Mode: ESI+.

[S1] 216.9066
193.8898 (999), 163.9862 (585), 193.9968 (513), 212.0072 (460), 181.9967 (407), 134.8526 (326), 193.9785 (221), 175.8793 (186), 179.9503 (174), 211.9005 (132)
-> Reads as inorganic or metal-containing ion. Observed at 46 s.

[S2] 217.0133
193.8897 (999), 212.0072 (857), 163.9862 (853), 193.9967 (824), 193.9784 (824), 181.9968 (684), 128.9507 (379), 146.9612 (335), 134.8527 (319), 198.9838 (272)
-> Reads as inorganic or metal-containing ion. Observed at 49 s.

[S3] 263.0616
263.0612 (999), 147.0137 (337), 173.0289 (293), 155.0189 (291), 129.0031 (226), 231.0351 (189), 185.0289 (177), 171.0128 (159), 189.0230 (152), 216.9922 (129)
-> Neutral losses: CH4O to 231.0351. Observed at 51 s.

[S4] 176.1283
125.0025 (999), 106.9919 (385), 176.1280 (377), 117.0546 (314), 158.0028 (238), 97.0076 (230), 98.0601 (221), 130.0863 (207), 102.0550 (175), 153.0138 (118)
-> Ion formula C8H18NO3+; adduct and structure open. Some main peaks are unassigned, so the spectrum may be mixed. Observed at 53 s.

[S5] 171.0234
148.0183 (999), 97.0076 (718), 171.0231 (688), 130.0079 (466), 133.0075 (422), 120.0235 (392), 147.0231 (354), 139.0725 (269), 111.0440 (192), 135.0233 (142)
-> Low-mass fragments fit 111.0440 C6H7O2+. Observed at 59 s.

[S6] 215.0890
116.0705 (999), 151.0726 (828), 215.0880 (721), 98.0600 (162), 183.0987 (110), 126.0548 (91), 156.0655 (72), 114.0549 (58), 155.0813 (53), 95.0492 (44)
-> Best ion formula, uncertain: C8H16NaO5+. The call may need more than this one scan. Observed at 69 s.

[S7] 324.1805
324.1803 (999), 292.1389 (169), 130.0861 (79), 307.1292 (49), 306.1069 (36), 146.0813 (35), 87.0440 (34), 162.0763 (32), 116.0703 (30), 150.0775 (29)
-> Low-mass fragments fit 162.0763 C6H12NO4+, 150.0775 C6H8N5+, 146.0813 C6H12NO3+, 130.0861 C6H12NO2+, 116.0703 C5H10NO2+, 87.0440 C4H7O2+. Observed at 74 s.

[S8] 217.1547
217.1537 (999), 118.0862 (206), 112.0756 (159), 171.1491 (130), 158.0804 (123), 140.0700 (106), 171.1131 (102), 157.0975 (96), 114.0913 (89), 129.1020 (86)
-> C10H21N2O3+; most likely C10H20N2O3 as [M+H]+. No structure assigned. Observed at 76 s.
Annotated peaks: 217.1537 C10H21N2O3+ (precursor); 171.1491 C9H19N2O+ (loss of CH2O2); 171.1131 C8H15N2O2+ (loss of C2H6O); 158.0804 C7H12NO3+ (loss of C3H9N); 157.0975 C7H13N2O2+ (loss of C3H8O); 140.0700 C7H10NO2+ (loss of C3H11NO); 129.1020 C6H13N2O+ (loss of C4H8O2); 118.0862 C5H12NO2+ (loss of C5H9NO); 114.0913 C6H12NO+ (loss of C4H9NO2); 112.0756 C6H10NO+ (loss of C4H11NO2)

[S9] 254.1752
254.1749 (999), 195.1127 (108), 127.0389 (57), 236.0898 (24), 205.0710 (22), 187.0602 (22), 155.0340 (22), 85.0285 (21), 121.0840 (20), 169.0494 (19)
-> Best ion formula, uncertain: C14H24NO3+. The call may need more than this one scan. Observed at 77 s.

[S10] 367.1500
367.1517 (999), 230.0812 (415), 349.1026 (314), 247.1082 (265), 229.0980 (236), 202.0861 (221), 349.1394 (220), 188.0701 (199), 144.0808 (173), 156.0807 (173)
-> Neutral losses: H2O to 349.1394. Low-mass fragments fit 156.0807 C11H10N+, 144.0808 C10H10N+. Observed at 86 s.

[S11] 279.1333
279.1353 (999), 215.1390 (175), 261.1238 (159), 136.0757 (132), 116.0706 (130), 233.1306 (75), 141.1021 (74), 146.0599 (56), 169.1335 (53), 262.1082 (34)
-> C14H19N2O4+; most likely C14H18N2O4 as [M+H]+. No structure assigned. Observed at 121 s.
Annotated peaks: 279.1353 C14H19N2O4+ (precursor); 262.1082 C14H16NO4+ (loss of NH3); 261.1238 C14H17N2O3+ (loss of H2O); 146.0599 C9H8NO+ (loss of C5H11NO3); 141.1021 C7H13N2O+ (loss of C7H6O3); 136.0757 C8H10NO+ (loss of C6H9NO3); 116.0706 C5H10NO2+ (loss of C9H9NO2)

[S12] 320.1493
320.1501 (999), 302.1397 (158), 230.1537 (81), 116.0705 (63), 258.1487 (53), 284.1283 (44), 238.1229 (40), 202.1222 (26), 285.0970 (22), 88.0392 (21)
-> C17H22NO5+; most likely C17H21NO5 as [M+H]+. No structure assigned. Observed at 122 s.
Annotated peaks: 320.1501 C17H22NO5+ (precursor); 284.1283 C17H18NO3+ (loss of 2 H2O); 258.1487 C16H20NO2+ (loss of CH2O3); 238.1229 C16H16NO+ (loss of CH6O4); 230.1537 C15H20NO+ (loss of C2H2O4); 202.1222 C13H16NO+ (loss of C4H6O4); 116.0705 C5H10NO2+; 88.0392 C3H6NO2+

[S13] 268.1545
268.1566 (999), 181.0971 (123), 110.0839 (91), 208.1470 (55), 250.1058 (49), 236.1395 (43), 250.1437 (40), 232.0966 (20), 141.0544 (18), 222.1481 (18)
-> Neutral losses: H2O to 250.1437, CH2O2 to 222.1481. Low-mass fragments fit 141.0544 C7H9O3+. Observed at 127 s.

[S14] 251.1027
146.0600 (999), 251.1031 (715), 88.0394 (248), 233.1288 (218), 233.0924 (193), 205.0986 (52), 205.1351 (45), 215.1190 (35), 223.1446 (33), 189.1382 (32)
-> C12H15N2O4+; most likely C12H14N2O4 as [M+H]+. No structure assigned. Observed at 132 s.
Ranked candidates for C12H14N2O4 [M+H]+: COC(=O)C(N)CC1(O)C(=O)Nc2ccccc21 (in silico) 0.10; none of these 0.90
Annotated peaks: 251.1031 C12H15N2O4+ (precursor); 233.0924 C12H13N2O3+ (loss of H2O); 146.0600 C9H8NO+ (loss of C3H7NO3); 88.0394 C3H6NO2+ (loss of C9H9NO2)

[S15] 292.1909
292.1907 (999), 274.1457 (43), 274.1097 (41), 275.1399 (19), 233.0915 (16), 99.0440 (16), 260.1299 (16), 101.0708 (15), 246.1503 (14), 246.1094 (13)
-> Low-mass fragments fit 101.0708 C4H9N2O+, 99.0440 C5H7O2+. Observed at 166 s.

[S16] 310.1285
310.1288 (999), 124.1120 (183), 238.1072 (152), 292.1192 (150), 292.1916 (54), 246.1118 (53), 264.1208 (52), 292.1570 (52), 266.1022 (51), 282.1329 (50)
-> Best ion formula, uncertain: C15H20NO6+. Observed at 176 s.
Annotated peaks: 310.1288 C15H20NO6+ (precursor); 282.1329 C14H20NO5+ (loss of CO); 266.1022 C13H16NO5+ (loss of C2H4O); 246.1118 C14H16NO3+ (loss of CH2O2 + H2O); 238.1072 C12H16NO4+ (loss of C3H4O2); 124.1120 C8H14N+ (loss of C7H6O6)

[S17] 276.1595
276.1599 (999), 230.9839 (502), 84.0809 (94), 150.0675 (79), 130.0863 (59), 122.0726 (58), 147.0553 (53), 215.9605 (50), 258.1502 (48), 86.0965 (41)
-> C16H22NO3+; most likely C16H21NO3 as [M+H]+. No structure assigned. Observed at 194 s.

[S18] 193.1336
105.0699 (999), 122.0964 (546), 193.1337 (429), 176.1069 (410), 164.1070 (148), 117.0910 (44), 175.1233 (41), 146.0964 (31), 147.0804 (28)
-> [M+H]+ of C11H16N2O, probably 3-amino-N-(2-phenylethyl)propanamide, NCCC(=O)NCCc1ccccc1. Observed at 205 s.
Ranked candidates for C11H16N2O [M+H]+: 3-amino-N-(2-phenylethyl)propanamide, NCCC(=O)NCCc1ccccc1 0.76; none of these 0.24
Annotated peaks: 193.1337 C11H17N2O+ (precursor); 176.1069 C11H14NO+ (loss of NH3); 175.1233 C11H15N2+ (loss of H2O); 164.1070 C10H14NO+ (loss of CH3N); 122.0964 C8H12N+ (*NCCc1ccccc1); 105.0699 C8H9+ (*CCc1ccccc1)

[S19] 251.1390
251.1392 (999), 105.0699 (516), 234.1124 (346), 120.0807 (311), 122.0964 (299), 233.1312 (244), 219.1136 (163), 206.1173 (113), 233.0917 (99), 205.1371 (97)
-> C13H19N2O3+; most likely C13H18N2O3 as [M+H]+. No structure assigned. A better scan would help confirm this. Observed at 216 s.
Annotated peaks: 251.1392 C13H19N2O3+ (precursor); 234.1124 C13H16NO3+ (loss of NH3); 219.1136 C12H15N2O2+ (loss of CH4O); 206.1173 C12H16NO2+ (loss of CH3NO); 122.0964 C8H12N+ (loss of C5H7NO3); 120.0807 C8H10N+ (loss of C5H9NO3); 105.0699 C8H9+ (loss of C5H10N2O3)

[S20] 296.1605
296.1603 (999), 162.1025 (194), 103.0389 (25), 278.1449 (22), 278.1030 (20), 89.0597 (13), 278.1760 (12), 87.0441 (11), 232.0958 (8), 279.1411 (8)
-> Best ion formula, uncertain: C14H22N3O4+. This ion alone may not settle the call. Observed at 216 s.
Annotated peaks: 296.1603 C14H22N3O4+ (precursor); 232.0958 C13H14NO3+ (loss of CH8N2O); 162.1025 C9H12N3+ (loss of C5H10O4); 103.0389 C4H7O3+ (loss of C10H15N3O); 87.0441 C4H7O2+

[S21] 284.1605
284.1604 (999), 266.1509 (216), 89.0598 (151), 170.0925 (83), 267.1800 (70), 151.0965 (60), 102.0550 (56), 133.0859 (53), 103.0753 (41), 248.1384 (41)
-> Ion formula C13H22N3O4+; adduct and structure open. Observed at 218 s.
Annotated peaks: 284.1604 C13H22N3O4+ (precursor); 248.1384 C13H18N3O2+ (loss of 2 H2O); 170.0925 C7H12N3O2+ (loss of C6H10O2); 151.0965 C6H15O4+ (loss of C7H7N3); 133.0859 C6H13O3+ (loss of C7H9N3O); 103.0753 C5H11O2+ (loss of C8H11N3O2); 102.0550 C4H8NO2+ (loss of C9H14N2O2); 89.0598 C4H9O2+ (loss of C9H13N3O2)

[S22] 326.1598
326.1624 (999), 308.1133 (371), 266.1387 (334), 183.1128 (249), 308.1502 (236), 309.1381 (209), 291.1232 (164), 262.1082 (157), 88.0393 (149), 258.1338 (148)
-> Neutral losses: H2O to 308.1502, H2O + NH3 to 291.1232, C2H4O2 to 266.1387. Low-mass fragments fit 88.0393 C3H6NO2+. Observed at 220 s.

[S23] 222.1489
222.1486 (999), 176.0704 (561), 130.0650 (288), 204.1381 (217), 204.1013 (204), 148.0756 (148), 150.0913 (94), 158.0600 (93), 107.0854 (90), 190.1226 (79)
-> Best ion formula, uncertain: C13H20NO2+. Observed at 225 s.

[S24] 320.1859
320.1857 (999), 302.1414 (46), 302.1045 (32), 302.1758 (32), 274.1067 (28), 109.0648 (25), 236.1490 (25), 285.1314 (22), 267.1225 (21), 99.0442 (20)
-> C18H26NO4+; most likely C18H25NO4 as [M+H]+. No structure assigned. Observed at 237 s.

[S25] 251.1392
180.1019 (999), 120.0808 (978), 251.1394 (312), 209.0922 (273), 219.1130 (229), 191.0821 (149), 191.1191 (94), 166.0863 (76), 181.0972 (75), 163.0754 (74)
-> [M+H]+ of C13H18N2O3; a weak lead is COC(=O)C(Cc1ccccc1)NC(=O)C(C)N or something close to it. Likely class: Carboxylic acids and derivatives. Observed at 240 s.
Ranked candidates for C13H18N2O3 [M+H]+: COC(=O)C(Cc1ccccc1)NC(=O)C(C)N 0.61; none of these 0.39
Annotated peaks: 251.1394 C13H19N2O3+ (precursor); 219.1130 C12H15N2O2+ (loss of CH4O); 209.0922 C10H13N2O3+ (loss of C3H6); 191.0821 C10H11N2O2+ (loss of C3H8O); 181.0972 C9H13N2O2+ (loss of C4H6O); 180.1019 C10H14NO2+ (loss of C3H5NO); 166.0863 C9H12NO2+ (loss of C4H7NO); 163.0754 C10H11O2+ (loss of C3H8N2O); 120.0808 C8H10N+ (loss of C5H9NO3)

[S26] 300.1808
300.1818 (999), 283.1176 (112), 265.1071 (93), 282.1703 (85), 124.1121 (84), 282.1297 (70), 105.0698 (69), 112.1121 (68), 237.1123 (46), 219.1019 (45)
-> Ion formula C15H26NO5+; adduct and structure open. Observed at 244 s.
Annotated peaks: 300.1818 C15H26NO5+ (precursor); 282.1703 C15H24NO4+ (loss of H2O); 237.1123 C13H17O4+ (loss of C2H9NO); 219.1019 C13H15O3+ (loss of C2H11NO2); 105.0698 C8H9+ (loss of C7H17NO5)

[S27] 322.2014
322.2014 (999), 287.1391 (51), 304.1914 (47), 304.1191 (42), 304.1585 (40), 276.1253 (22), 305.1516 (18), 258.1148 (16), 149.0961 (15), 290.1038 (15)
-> Best ion formula, uncertain: C18H28NO4+. Observed at 246 s.

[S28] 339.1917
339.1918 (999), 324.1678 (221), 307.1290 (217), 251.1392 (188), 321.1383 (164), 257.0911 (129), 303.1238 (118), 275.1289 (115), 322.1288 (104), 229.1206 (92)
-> Best ion formula, uncertain: C17H27N2O5+. Observed at 253 s.
Annotated peaks: 339.1918 C17H27N2O5+ (precursor); 324.1678 C16H24N2O5+•; 251.1392 C13H19N2O3+ (loss of C4H8O2)

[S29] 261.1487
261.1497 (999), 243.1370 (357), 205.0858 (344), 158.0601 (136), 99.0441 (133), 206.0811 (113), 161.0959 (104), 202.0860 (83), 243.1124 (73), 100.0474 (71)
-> C16H21O3+; most likely C16H20O3 as [M+H]+. No structure assigned. Observed at 259 s.
Annotated peaks: 261.1497 C16H21O3+ (precursor); 243.1370 C16H19O2+ (loss of H2O); 205.0858 C12H13O3+ (loss of C4H8); 161.0959 C11H13O+ (loss of C5H8O2); 99.0441 C5H7O2+ (loss of C11H14O)

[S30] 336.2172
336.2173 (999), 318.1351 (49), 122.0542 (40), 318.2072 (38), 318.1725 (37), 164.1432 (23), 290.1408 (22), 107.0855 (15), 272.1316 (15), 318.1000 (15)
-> Best ion formula, uncertain: C19H30NO4+. Observed at 261 s.

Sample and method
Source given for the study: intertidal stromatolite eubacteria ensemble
MS platform: Q Exactive
Sample: site: S9; material: pool water (dissolved organic matter); setting: marine water; method: C18 reverse phase, positive ESI, Q Exactive
Dataset: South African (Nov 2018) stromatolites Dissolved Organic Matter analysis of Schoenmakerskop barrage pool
